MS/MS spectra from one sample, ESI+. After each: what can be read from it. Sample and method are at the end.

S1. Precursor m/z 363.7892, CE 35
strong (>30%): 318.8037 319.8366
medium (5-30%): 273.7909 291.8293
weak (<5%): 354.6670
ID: Reads as inorganic or metal-containing ion. Estimated probability 0.65. Eluted at 106.6 min.

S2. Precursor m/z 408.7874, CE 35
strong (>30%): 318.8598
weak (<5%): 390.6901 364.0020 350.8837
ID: Reads as inorganic or metal-containing ion. Estimated probability 0.65. Eluted at 106.8 min.

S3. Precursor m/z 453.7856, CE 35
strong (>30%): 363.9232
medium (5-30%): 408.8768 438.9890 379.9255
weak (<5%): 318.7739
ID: Reads as inorganic or metal-containing ion. Estimated probability 0.65. Eluted at 106.8 min.

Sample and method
Listed for the study as a whole: Petroselinum crispum, blank sample
Acquired on: LTQ-FT (Thermo Fisher Scientific)
Sample metadata: cultivar: Paramount; treatment: cultivation shelf grown, 34S labeled; tissue: root; organism: Petroselinum crispum
Dataset: LC-MS analysis of parsley
